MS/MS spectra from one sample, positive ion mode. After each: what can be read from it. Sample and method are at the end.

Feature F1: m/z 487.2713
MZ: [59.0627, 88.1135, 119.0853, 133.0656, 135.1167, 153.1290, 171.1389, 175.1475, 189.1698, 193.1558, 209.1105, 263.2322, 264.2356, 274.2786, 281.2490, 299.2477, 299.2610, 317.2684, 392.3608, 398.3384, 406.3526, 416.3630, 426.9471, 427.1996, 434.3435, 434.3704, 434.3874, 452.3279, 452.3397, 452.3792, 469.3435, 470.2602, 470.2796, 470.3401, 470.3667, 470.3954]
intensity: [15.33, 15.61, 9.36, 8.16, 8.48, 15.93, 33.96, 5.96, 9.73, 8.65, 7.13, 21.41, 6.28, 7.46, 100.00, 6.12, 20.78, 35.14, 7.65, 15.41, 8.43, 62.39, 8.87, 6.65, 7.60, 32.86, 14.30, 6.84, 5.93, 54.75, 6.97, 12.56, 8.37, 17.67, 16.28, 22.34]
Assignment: Fragments with one fitting formula: 135.1167 C10H15+, 119.0853 C9H11+. No formula scored well. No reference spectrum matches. It comes off at 65 s.

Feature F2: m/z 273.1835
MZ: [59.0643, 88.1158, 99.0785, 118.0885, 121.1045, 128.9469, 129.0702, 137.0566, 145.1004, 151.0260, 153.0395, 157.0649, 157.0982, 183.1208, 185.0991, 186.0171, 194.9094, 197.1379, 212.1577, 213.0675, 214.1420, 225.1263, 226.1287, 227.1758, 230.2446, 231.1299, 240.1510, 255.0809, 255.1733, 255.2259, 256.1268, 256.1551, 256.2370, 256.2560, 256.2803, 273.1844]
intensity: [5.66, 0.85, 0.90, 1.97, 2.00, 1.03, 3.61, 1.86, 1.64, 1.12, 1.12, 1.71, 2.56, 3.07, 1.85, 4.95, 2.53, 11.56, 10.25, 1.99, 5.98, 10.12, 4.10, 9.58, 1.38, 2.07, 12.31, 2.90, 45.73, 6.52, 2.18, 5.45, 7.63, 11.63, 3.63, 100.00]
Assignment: Tentative composition C18H25O2+. It comes off at 73 s.

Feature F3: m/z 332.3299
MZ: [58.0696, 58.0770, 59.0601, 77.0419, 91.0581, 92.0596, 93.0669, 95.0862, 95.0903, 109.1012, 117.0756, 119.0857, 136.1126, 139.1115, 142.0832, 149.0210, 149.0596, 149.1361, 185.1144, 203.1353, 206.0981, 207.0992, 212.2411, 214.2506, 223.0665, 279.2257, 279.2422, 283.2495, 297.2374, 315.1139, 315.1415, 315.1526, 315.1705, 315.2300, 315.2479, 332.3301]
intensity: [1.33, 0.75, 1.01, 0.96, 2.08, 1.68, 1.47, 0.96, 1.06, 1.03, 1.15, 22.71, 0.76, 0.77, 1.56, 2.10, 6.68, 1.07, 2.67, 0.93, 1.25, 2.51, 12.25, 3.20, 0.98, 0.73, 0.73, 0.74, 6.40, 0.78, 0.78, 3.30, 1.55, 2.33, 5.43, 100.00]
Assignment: Ion formula C23H42N+; adduct and structure open. It comes off at 76 s.

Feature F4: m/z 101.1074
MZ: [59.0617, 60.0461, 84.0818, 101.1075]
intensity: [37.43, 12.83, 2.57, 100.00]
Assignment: Ion formula C5H13N2+; adduct and structure open. Possibly formed in the source. It comes off at 65 s.

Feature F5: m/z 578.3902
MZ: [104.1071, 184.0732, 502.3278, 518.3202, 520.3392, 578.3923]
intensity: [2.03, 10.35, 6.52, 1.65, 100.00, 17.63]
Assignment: No formula scored well. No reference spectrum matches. It comes off at 87 s.

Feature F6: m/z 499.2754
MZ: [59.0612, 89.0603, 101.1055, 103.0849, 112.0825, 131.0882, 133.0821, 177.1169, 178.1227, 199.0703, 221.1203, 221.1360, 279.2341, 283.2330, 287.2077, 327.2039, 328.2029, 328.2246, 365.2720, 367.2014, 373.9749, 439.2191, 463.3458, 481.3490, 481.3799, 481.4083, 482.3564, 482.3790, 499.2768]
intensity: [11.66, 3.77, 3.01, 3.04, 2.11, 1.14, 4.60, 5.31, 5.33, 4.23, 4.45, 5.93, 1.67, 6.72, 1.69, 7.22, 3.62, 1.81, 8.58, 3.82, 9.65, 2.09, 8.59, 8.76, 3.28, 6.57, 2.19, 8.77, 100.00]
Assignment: Fragments with one fitting formula: 89.0603 C4H9O2+, 59.0612 C2H7N2+. Often a marker: 89.0603 (polyethylene glycol unit); isomers are possible. No formula scored well. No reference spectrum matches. It comes off at 74 s.

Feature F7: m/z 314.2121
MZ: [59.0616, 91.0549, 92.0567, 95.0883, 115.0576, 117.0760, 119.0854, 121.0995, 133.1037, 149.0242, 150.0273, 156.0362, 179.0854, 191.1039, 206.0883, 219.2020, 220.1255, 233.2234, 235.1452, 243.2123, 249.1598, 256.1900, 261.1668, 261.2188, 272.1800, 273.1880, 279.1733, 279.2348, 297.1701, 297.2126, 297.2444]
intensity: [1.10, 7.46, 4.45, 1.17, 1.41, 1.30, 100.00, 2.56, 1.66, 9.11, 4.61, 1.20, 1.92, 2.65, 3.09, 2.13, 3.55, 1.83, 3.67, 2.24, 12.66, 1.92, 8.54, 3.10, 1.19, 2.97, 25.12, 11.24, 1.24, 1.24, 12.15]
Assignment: Candidate ion formulas, none certain: C20H28NO2+ (score 0.54, explains 36%). Top candidate: [M+H]+ of C20H27NO2. Under C20H28NO2+: peaks explained: 279.1733 C20H23O+, 119.0854 C9H11+, 91.0549 C7H7+. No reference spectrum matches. It comes off at 75 s.

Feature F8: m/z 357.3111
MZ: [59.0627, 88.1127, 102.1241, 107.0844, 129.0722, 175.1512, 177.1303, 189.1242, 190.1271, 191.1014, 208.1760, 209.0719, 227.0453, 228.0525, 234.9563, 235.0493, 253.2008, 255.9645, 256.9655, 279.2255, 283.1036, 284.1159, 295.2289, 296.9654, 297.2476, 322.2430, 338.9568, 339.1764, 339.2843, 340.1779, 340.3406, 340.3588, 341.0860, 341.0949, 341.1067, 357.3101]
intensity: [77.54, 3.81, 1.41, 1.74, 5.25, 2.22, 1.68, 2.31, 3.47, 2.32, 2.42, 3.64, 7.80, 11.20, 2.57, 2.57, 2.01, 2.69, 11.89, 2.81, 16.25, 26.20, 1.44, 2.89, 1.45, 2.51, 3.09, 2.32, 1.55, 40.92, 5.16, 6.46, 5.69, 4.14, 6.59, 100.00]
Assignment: Ion formula C20H41N2O3+; adduct and structure open. This ion alone may not settle the call. It comes off at 63 s.

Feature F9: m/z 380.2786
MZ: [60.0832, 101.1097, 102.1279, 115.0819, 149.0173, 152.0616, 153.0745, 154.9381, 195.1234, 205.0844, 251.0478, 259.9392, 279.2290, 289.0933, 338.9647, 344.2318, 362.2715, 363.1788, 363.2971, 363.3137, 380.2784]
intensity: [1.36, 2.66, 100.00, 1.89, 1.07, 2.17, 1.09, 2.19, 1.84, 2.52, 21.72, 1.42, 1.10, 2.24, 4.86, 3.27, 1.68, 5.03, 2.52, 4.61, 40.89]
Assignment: Fragments with one fitting formula: 102.1279 C6H16N+. Candidate ion formulas, none certain: C22H38NO4+ (score 0.38, explains 27%). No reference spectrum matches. It comes off at 68 s.

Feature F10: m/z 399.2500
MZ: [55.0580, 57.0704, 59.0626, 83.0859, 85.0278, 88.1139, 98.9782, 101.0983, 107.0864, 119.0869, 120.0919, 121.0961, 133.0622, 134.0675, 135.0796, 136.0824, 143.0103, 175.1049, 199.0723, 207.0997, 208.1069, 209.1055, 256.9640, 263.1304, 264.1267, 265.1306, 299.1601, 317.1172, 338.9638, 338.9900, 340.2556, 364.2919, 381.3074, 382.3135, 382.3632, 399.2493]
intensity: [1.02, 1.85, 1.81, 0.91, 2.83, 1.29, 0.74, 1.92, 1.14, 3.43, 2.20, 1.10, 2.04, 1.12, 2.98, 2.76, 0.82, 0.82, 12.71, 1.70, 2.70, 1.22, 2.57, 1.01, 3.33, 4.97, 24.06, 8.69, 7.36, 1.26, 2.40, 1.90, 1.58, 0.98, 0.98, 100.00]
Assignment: Likely Tri(butoxyethyl)phosphate, CCCCOCCOP(=O)(OCCOCCCC)OCCOCCCC or a close isomer (C18H39O7P, [M+H]+). Class: Organic phosphoric acids and derivatives. A better scan would help confirm this. It comes off at 71 s.
Assigned peaks: 399.2493 = precursor; 299.1601 = C12H28O6P+; 199.0723 = C6H16O5P+; 135.0796 = C9H11O+; 107.0864 = C8H11+; 85.0278 = C4H5O2+; 57.0704 = C4H9+
Chance of each structure for C18H39O7P [M+H]+: Tri(butoxyethyl)phosphate, CCCCOCCOP(=O)(OCCOCCCC)OCCOCCCC 0.58; tris[1-(2-methylpropoxy)ethyl] phosphate, CC(C)COC(C)OP(=O)(OC(C)OCC(C)C)OC(C)OCC(C)C 0.05; tris(1-propoxypropyl) phosphate, CCCOC(CC)OP(=O)(OC(CC)OCCC)OC(CC)OCCC 0.03; other 0.34

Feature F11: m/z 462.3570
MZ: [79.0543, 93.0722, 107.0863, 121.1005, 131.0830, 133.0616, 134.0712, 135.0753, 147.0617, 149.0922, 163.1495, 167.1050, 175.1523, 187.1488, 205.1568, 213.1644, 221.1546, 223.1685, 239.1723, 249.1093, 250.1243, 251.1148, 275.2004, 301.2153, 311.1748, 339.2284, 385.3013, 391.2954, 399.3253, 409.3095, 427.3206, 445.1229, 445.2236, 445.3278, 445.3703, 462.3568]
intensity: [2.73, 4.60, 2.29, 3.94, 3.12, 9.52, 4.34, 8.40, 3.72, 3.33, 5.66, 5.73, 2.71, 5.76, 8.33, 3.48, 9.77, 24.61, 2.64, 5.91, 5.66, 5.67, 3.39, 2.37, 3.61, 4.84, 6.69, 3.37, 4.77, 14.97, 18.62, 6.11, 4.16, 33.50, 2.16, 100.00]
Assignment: Losses from the precursor: H2O + NH3 to 427.3206. Fragments with one fitting formula: 149.0922 C5H13N2O3+, 134.0712 C7H8N3+, 121.1005 C9H13+, 107.0863 C8H11+, 79.0543 C6H7+. No formula scored well. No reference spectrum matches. It comes off at 73 s.

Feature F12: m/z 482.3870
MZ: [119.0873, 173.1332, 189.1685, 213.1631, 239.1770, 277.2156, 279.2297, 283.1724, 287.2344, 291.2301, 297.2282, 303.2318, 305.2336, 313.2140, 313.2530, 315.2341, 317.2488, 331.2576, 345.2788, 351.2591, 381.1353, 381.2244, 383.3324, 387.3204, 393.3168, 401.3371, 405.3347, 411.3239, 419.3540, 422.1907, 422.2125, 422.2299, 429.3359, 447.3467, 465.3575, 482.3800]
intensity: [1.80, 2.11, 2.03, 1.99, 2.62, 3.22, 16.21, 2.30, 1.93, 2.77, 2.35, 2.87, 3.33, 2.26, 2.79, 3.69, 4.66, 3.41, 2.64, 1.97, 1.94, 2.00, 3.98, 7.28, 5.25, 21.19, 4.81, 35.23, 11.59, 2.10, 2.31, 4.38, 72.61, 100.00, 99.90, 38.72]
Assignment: C28H52NO5+; most likely C28H48O5 as [M+NH4]+. No structure assigned. It comes off at 58 s.
Assigned peaks: 482.3800 = precursor; 465.3575 = C28H49O5+; 447.3467 = C28H47O4+; 429.3359 = C28H45O3+; 419.3540 = C27H47O3+; 411.3239 = C28H43O2+; 405.3347 = C26H45O3+; 393.3168 = C28H41O+

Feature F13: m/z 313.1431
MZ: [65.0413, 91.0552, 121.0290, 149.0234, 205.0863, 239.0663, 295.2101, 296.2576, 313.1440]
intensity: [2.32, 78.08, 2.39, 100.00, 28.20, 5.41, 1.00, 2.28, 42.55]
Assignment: [M+H]+ of C19H20O4; a weak lead is Benzyl butyl phthalate, CCCCOC(=O)c1ccccc1C(=O)OCc1ccccc1 or something close to it. Class: Benzene and substituted derivatives. It comes off at 60 s.
Assigned peaks: 313.1440 = precursor; 205.0863 = C12H13O3+; 149.0234 = C8H5O3+
Chance of each structure for C19H20O4 [M+H]+: Benzyl butyl phthalate, CCCCOC(=O)c1ccccc1C(=O)OCc1ccccc1 0.53; other 0.47

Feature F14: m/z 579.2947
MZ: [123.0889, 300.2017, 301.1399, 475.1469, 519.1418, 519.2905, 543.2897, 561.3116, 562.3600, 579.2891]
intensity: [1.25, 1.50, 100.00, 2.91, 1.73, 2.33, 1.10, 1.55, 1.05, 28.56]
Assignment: Tentative composition C32H44NaO8+. A better scan would help confirm this. It comes off at 59 s.
Assigned peaks: 579.2891 = precursor; 301.1399 = C16H22NaO4+

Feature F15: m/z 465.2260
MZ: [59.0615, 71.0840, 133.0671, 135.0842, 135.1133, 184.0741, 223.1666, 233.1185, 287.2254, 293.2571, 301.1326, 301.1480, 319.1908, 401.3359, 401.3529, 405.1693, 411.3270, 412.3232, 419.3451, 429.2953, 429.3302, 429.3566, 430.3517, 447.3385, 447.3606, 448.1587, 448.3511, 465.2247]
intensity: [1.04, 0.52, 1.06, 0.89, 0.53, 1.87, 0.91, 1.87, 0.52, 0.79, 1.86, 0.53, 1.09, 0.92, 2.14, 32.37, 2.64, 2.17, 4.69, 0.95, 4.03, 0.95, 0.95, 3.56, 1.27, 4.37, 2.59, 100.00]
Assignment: Tentative composition C26H34NaO6+. A better scan would help confirm this. It comes off at 76 s.
Assigned peaks: 465.2247 = precursor; 405.1693 = C23H26NaO5+; 233.1185 = C14H17O3+

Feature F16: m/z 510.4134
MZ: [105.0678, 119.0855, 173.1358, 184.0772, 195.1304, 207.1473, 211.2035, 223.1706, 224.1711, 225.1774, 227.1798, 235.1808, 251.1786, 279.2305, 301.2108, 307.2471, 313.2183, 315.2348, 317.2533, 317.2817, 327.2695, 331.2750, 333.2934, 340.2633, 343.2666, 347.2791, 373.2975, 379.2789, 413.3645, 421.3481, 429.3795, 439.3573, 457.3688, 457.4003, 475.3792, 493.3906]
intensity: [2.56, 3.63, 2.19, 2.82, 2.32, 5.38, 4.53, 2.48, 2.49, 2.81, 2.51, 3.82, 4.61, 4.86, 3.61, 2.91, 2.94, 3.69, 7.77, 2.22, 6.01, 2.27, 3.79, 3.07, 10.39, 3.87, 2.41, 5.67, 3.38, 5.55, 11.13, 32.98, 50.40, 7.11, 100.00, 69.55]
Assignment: Candidate ion formulas, none certain: C30H56NO5+ (score 0.80, explains 69%). Top candidate: [M+NH4]+ of C30H52O5. Under C30H56NO5+: fragments: 493.3906 C30H53O5+, 475.3792 C30H51O4+, 457.3688 C30H49O3+, 439.3573 C30H47O2+, 421.3481 C30H45O+, 279.2305 C18H31O2+, 251.1786 C19H23+. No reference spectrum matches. It comes off at 72 s.

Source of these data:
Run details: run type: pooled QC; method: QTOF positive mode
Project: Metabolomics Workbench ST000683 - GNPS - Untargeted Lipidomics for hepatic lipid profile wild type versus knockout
Keywords: Metabolomics Workbench, ST000683, MS analysis
MassIVE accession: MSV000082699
